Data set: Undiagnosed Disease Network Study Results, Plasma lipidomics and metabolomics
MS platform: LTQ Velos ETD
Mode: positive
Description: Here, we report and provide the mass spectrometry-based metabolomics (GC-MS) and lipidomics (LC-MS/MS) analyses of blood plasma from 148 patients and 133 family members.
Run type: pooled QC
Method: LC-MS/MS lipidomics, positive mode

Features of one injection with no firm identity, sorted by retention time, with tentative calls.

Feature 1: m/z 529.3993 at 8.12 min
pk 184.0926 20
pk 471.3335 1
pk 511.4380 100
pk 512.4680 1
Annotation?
Ion formula probably C32H53N2O4+. Some main peaks are unassigned, so the spectrum may be mixed.

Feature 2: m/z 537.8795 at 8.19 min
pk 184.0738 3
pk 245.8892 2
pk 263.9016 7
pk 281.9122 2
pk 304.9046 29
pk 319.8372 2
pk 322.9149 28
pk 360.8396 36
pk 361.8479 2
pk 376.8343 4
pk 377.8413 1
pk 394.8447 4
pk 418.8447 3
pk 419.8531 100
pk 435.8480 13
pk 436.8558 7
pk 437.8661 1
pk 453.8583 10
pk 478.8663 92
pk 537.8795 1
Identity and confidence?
Likely inorganic or metal-containing ion.

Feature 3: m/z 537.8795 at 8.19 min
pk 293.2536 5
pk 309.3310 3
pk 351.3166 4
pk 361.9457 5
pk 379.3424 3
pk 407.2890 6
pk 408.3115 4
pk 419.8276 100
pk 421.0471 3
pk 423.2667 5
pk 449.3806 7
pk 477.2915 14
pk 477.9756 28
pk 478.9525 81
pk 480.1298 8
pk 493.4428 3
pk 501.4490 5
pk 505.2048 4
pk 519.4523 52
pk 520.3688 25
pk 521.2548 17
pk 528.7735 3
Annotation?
Likely inorganic or metal-containing ion. A better scan would help confirm this.

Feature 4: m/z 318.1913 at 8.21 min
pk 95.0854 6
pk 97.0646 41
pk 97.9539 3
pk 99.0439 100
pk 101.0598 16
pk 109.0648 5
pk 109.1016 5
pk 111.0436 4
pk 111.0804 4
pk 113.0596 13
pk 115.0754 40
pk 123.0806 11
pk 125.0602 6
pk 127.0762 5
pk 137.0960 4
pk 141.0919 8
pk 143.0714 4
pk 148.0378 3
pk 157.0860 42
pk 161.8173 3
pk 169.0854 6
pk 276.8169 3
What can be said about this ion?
Likely formula C15H24O6 ([M+NH4]+, ion C15H28NO6+).
Peak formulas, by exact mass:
- 169.0854 C9H13O3+
- 157.0860 C8H13O3+
- 141.0919 C8H13O2+
- 137.0960 C9H13O+
- 127.0762 C7H11O2+
- 125.0602 C7H9O2+
- 123.0806 C8H11O+
- 115.0754 C6H11O2+
- 113.0596 C6H9O2+
- 111.0436 C6H7O2+
- 109.1016 C8H13+
- 109.0648 C7H9O+
- 101.0598 C5H9O2+
- 99.0439 C5H7O2+
- 97.0646 C6H9O+
- 95.0854 C7H11+
Candidates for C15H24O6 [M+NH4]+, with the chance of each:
- 11% CC=COC1C(C2COC(C)(C)O2)OC2OC(C)(C)OC21
- 89% other

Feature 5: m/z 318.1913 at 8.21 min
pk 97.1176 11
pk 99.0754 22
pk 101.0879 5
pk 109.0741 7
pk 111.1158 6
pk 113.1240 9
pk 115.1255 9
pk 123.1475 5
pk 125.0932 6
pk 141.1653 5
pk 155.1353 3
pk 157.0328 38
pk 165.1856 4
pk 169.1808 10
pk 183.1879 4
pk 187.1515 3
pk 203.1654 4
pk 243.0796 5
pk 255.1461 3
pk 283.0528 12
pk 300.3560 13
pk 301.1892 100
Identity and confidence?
Ion formula C15H28NO6+; adduct and structure open. A better scan would help confirm this.

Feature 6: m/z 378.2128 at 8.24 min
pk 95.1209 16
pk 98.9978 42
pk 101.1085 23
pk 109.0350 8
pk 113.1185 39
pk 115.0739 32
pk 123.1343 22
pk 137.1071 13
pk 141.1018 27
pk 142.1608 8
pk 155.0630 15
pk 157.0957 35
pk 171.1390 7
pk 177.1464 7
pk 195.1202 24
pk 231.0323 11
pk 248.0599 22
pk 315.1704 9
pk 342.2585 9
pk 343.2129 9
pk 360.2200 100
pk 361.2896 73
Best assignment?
Ion formula probably C17H32NO8+. A better scan would help confirm this.

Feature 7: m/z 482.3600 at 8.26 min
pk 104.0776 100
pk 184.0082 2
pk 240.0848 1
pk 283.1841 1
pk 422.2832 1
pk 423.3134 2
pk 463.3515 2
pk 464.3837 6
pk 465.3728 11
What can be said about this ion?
Ion formula C24H53NO6P+; adduct and structure open. A better scan would help confirm this.

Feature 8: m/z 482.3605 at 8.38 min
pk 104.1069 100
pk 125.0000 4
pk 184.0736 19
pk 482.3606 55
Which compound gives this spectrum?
Probably LPC O-16:0, C24H52NO6P, as [M+H]+.
Peak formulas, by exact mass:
- 482.3606 C24H53NO6P+ precursor
- 184.0736 C5H15NO4P+
- 104.1069 C5H14NO+

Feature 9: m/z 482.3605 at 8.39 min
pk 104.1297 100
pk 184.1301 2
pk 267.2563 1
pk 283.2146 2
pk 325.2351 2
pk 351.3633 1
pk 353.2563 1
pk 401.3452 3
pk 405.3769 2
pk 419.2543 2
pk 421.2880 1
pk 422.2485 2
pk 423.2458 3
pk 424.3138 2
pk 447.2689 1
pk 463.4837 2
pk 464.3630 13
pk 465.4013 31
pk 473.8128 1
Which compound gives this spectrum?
Ion formula C24H53NO6P+; adduct and structure open. A better scan would help confirm this. Some main peaks are unassigned, so the spectrum may be mixed.

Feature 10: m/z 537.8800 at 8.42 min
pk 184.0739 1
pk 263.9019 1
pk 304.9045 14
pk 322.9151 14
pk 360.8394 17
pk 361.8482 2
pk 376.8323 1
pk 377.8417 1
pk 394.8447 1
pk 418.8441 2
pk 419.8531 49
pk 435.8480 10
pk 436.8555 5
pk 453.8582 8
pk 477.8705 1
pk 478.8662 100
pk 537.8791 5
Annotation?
Likely inorganic or metal-containing ion.

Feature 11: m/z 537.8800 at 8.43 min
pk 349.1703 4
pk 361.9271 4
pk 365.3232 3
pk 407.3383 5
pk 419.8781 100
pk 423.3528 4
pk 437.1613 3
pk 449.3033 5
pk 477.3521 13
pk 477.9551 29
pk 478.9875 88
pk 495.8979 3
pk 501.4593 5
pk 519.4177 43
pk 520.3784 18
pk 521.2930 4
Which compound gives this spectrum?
Likely inorganic or metal-containing ion. A better scan would help confirm this.

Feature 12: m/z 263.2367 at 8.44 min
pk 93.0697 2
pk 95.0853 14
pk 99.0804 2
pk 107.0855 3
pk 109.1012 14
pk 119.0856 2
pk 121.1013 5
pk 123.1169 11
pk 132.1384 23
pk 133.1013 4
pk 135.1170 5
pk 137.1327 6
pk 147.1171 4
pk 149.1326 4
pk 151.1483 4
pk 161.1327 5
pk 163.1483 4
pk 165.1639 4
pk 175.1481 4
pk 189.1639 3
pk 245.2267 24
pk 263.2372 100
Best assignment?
Ion formula probably C18H31O+. A better scan would help confirm this.
Peak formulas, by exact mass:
- 263.2372 C18H31O+ precursor
- 245.2267 C18H29+ loss of H2O
- 189.1639 C14H21+ loss of C4H10O
- 175.1481 C13H19+ loss of C5H12O
- 165.1639 C12H21+ loss of C6H10O
- 163.1483 C12H19+
- 161.1327 C12H17+
- 151.1483 C11H19+
- 149.1326 C11H17+
- 147.1171 C11H15+
- 137.1327 C10H17+
- 135.1170 C10H15+
- 133.1013 C10H13+
- 123.1169 C9H15+
- 121.1013 C9H13+
- 119.0856 C9H11+
- 109.1012 C8H13+
- 107.0855 C8H11+
- 99.0804 C6H11O+
- 95.0853 C7H11+
- 93.0697 C7H9+

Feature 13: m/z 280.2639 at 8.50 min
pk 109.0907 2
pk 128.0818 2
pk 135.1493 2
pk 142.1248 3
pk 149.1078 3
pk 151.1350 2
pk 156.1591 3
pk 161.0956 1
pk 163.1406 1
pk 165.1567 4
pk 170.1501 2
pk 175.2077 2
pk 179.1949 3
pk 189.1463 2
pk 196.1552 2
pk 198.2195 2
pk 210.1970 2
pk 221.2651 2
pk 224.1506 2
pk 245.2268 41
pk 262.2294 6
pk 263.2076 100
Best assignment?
Ion formula C18H34NO+; adduct and structure open. A better scan would help confirm this. Some main peaks are unassigned, so the spectrum may be mixed.

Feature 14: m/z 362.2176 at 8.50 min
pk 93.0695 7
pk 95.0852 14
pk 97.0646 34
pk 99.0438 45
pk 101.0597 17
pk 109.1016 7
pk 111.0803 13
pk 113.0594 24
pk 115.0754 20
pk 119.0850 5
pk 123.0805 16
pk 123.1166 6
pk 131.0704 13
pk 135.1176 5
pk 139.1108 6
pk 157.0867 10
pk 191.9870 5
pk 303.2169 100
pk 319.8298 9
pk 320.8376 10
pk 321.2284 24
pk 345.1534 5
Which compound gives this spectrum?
Likely formula C17H28O7 ([M+NH4]+, ion C17H32NO7+). A better scan would help confirm this.
Peak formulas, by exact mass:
- 303.2169 C16H31O5+ loss of CHNO2
- 157.0867 C8H13O3+
- 139.1108 C9H15O+
- 135.1176 C10H15+
- 131.0704 C6H11O3+
- 123.1166 C9H15+
- 123.0805 C8H11O+
- 119.0850 C9H11+
- 115.0754 C6H11O2+
- 113.0594 C6H9O2+
- 111.0803 C7H11O+
- 109.1016 C8H13+
- 101.0597 C5H9O2+
- 99.0438 C5H7O2+
- 97.0646 C6H9O+
- 95.0852 C7H11+
- 93.0695 C7H9+

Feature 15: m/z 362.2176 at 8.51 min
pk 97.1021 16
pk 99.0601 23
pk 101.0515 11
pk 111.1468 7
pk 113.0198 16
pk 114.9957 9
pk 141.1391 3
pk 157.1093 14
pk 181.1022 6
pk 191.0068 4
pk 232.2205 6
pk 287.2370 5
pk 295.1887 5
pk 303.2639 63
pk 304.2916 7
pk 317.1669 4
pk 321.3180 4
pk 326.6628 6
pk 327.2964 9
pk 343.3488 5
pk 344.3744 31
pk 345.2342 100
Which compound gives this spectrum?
Ion formula probably C17H32NO7+. A better scan would help confirm this.

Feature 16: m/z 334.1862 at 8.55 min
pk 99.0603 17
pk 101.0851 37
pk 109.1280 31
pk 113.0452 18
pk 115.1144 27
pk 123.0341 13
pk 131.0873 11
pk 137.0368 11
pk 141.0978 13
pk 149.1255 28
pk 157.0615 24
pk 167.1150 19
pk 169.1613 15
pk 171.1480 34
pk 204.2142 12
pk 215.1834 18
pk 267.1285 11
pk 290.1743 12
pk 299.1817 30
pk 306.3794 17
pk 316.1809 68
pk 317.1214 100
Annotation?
Ion formula probably C15H28NO7+. A better scan would help confirm this.

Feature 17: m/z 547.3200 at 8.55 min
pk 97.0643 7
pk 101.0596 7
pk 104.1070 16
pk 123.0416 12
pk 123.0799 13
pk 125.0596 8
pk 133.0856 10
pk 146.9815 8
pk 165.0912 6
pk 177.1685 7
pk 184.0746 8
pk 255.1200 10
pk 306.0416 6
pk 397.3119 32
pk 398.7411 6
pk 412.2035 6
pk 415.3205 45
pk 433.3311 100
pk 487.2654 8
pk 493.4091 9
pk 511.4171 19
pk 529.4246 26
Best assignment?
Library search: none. No confident formula. Low-mass fragments fit 125.0596 C7H9O2+, 104.1070 C5H14NO+, 101.0596 C5H9O2+. Often a marker: 104.1070 (choline); isomers are possible.

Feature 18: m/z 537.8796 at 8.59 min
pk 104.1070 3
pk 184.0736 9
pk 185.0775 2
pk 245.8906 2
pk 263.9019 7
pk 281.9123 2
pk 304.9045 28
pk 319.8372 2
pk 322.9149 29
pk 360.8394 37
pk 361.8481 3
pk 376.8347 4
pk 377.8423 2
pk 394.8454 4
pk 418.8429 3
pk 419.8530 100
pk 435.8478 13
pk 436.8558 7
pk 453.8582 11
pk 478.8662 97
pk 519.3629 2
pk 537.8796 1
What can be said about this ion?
Likely inorganic or metal-containing ion.

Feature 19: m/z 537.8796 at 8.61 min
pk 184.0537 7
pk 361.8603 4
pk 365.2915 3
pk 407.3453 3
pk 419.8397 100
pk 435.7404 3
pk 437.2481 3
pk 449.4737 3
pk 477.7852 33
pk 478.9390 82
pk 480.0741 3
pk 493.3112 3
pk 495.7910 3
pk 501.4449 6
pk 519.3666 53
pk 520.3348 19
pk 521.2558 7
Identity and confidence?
Likely inorganic or metal-containing ion. A better scan would help confirm this.

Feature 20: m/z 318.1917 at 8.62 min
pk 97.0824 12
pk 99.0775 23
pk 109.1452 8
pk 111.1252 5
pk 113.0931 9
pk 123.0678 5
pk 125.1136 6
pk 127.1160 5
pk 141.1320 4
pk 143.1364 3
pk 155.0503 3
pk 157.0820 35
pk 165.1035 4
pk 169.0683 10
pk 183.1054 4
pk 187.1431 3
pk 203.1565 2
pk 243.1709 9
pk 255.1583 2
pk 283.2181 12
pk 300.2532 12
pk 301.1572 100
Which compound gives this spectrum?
Ion formula probably C15H28NO6+. A better scan would help confirm this. Some main peaks are unassigned, so the spectrum may be mixed.

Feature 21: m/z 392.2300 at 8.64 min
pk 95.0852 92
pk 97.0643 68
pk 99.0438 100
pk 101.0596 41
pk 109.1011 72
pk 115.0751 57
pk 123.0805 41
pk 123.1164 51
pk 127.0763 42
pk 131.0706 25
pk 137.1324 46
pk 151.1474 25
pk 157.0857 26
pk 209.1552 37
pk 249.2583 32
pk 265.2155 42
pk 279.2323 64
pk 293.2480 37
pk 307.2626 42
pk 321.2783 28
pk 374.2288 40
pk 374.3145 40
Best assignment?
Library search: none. No confident formula. Low-mass fragments fit 151.1474 C11H19+, 137.1324 C10H17+, 131.0706 C6H11O3+, 123.1164 C9H15+, 123.0805 C8H11O+, 109.1011 C8H13+, 101.0596 C5H9O2+, 95.0852 C7H11+.

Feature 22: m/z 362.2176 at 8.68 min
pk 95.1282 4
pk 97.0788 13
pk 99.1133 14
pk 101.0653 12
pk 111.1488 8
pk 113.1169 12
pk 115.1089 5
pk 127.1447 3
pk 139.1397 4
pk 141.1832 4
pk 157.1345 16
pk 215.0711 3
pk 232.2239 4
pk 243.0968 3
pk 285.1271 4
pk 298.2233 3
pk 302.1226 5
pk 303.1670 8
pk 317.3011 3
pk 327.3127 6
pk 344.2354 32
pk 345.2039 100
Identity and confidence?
Ion formula probably C17H32NO7+. A better scan would help confirm this.
